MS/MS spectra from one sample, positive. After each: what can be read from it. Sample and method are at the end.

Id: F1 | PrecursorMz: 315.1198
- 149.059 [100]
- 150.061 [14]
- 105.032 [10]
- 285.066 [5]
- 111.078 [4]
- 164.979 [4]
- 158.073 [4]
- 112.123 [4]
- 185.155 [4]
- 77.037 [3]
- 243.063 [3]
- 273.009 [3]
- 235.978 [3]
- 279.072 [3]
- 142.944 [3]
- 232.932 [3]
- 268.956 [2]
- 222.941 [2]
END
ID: No confident formula. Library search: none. RT 0.6 min.

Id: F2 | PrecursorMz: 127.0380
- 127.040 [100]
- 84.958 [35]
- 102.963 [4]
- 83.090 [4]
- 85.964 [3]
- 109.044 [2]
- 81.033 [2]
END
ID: Ion formula probably C6H7O3+. This scan alone may not settle the call. RT 0.7 min.

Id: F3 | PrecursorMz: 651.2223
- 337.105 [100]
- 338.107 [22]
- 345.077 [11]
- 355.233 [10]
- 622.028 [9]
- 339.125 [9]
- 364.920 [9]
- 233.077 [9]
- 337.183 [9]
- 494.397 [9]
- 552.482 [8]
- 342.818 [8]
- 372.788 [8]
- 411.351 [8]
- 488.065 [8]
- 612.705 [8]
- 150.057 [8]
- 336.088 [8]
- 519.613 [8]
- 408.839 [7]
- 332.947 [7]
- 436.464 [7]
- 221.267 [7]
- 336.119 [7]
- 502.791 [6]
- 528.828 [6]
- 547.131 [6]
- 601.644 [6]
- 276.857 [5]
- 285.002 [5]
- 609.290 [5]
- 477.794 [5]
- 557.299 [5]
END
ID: Tentatively Diethylene glycol dibenzoate, O=C(OCCOCCOC(=O)c1ccccc1)c1ccccc1 or a related isomer (C18H18O5, [2M+Na]+). This ion alone may not settle the call. RT 0.7 min.
Assigned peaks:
- 233.077 C11H14NaO4+

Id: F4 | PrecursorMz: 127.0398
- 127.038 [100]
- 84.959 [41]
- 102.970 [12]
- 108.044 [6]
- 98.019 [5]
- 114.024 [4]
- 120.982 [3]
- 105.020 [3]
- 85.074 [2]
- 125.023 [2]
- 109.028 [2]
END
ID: Ion formula probably C6H7O3+. RT 1.2 min.

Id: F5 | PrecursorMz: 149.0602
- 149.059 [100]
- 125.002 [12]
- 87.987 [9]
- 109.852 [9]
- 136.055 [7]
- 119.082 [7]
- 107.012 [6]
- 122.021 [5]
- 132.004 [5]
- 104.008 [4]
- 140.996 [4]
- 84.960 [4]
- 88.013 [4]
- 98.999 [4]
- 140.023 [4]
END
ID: Ion formula probably C9H9O2+. This scan alone may not settle the call. RT 1.2 min.

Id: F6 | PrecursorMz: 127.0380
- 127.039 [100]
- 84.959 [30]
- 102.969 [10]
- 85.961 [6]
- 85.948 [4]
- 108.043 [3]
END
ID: Reads as inorganic or metal-containing ion. RT 1.4 min.

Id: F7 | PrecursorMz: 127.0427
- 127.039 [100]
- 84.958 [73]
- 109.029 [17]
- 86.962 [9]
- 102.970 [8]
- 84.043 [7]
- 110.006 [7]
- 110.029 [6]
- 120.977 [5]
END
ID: Reads as inorganic or metal-containing ion. RT 1.4 min.

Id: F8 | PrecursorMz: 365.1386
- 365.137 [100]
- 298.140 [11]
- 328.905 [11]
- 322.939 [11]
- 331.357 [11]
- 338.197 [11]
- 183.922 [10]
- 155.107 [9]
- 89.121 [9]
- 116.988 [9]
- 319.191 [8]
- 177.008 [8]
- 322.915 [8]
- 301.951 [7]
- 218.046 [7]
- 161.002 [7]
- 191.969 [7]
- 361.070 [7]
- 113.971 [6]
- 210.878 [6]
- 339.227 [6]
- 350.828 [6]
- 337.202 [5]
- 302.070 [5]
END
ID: Ion formula probably C20H22NaO5+. This ion alone may not settle the call. RT 1.6 min.

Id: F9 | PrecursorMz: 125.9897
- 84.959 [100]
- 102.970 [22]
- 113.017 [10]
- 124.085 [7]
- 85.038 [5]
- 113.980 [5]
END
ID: Reads as inorganic or metal-containing ion. RT 1.9 min.

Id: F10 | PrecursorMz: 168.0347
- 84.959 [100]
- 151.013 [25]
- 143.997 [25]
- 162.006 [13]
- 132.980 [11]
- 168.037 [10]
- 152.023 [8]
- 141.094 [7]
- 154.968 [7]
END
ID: Reads as inorganic or metal-containing ion. RT 2.0 min.

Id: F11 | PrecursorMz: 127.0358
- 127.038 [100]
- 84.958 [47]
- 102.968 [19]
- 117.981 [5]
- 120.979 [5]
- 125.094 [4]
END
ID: Reads as inorganic or metal-containing ion. RT 2.0 min.

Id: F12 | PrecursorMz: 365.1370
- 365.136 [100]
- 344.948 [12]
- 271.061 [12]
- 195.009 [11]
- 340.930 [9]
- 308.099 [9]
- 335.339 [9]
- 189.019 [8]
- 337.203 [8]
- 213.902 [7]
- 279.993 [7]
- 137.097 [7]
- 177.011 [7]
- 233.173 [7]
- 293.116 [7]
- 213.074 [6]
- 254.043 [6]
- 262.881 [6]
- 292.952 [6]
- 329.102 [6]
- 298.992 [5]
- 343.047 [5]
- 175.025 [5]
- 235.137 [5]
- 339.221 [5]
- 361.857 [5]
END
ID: Ion formula C20H22NaO5+; adduct and structure open. This ion alone may not settle the call. RT 2.6 min.

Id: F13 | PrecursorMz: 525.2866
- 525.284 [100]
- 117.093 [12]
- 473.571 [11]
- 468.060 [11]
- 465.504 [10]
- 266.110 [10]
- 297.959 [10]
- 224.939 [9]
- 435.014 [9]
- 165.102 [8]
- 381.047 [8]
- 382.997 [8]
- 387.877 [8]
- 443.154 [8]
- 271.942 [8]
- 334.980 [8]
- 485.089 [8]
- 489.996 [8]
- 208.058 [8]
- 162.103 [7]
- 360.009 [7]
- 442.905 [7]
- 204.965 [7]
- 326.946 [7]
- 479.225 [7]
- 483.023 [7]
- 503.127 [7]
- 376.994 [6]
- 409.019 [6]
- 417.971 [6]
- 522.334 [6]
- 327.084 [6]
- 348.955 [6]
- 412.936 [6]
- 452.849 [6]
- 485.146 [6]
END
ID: Ion formula probably C22H46NaO12+. This ion alone may not settle the call. RT 2.6 min.

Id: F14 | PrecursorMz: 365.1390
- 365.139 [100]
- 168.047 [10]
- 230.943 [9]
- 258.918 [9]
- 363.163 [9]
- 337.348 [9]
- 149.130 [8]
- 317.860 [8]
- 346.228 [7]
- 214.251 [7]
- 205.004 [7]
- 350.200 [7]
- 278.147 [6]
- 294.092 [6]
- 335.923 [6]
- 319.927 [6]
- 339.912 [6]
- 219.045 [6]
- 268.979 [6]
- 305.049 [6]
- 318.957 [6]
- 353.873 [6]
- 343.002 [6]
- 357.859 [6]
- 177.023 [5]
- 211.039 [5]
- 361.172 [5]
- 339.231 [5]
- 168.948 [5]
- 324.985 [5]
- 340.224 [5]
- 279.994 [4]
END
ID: Ion formula C20H22NaO5+; adduct and structure open. This ion alone may not settle the call. RT 3.0 min.

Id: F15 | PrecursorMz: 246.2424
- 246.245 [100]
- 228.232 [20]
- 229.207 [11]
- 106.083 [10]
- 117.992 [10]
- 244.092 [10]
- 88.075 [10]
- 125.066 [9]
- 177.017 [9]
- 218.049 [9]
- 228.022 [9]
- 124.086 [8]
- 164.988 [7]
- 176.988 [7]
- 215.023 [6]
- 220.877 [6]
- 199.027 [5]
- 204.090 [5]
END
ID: Ion formula probably C14H32NO2+. RT 3.9 min.

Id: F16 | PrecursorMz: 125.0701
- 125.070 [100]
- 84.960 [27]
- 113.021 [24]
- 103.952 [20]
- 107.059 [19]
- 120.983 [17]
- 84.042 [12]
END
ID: Ion formula probably C6H9N2O+. This scan alone may not settle the call. RT 4.1 min.

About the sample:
Instrument: impact
Study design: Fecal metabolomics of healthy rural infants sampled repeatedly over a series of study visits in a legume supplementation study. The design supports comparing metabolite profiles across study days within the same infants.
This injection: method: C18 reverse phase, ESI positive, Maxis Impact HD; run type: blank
Study: Malawi Legume Study
Tags: Stool, metabolomics
Accession: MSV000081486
